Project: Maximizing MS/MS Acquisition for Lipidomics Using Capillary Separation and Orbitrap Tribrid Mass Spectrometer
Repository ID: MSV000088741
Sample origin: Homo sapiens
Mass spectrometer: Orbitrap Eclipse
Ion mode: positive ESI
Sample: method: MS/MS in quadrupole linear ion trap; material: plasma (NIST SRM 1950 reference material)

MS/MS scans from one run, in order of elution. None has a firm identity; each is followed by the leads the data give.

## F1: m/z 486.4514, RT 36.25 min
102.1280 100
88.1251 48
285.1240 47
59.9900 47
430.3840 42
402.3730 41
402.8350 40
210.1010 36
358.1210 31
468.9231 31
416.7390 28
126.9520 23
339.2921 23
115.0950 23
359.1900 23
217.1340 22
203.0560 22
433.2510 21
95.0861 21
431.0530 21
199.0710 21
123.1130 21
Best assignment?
Tentative composition C29H60NO4+. Much of the strong signal is not assigned to this ion.

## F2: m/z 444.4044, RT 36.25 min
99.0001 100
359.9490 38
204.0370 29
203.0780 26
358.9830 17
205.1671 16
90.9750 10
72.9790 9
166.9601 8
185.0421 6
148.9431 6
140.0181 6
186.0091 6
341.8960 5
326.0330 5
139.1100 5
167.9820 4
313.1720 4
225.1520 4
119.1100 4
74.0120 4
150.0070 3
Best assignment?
Tentative composition C26H54NO4+. Much of the strong signal is not assigned to this ion.

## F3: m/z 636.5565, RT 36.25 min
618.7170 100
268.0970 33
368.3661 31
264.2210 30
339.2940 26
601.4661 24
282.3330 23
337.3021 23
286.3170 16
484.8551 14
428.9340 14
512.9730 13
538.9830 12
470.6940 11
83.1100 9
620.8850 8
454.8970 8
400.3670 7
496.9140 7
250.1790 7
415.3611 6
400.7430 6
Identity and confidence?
Tentative composition C39H74NO5+. Much of the strong signal is not assigned to this ion.

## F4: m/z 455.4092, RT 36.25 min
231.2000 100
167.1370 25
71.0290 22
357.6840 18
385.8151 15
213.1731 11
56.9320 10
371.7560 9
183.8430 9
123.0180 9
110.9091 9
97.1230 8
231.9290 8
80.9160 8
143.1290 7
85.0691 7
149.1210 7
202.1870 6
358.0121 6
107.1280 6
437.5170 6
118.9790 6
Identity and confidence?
Unknown.

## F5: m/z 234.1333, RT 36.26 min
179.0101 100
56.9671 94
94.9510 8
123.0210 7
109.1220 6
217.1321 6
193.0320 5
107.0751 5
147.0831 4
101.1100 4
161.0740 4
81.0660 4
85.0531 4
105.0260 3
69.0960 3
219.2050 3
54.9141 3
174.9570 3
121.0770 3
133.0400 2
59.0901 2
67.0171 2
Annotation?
Tentative composition C10H20NO5+. This scan alone may not settle the call. Much of the strong signal is not assigned to this ion.

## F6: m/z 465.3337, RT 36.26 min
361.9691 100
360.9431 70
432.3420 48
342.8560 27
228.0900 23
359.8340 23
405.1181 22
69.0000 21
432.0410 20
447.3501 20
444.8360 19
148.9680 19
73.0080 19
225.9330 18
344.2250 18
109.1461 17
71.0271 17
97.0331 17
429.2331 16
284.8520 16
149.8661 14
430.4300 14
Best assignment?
No annotation.

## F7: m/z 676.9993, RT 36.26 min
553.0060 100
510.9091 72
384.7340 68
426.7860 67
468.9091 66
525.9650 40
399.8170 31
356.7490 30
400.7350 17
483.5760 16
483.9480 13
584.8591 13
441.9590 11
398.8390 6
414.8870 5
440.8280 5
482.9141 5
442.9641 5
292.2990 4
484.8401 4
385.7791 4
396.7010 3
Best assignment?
Reads as inorganic or metal-containing ion. Confidence 0.65.

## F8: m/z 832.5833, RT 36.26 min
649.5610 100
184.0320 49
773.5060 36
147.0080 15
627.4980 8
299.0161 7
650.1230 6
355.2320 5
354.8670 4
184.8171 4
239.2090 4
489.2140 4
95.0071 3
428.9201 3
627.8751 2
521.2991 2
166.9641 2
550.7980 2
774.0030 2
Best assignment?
Ion formula C46H84NNaO8P+; adduct and structure open. This scan alone may not settle the call.
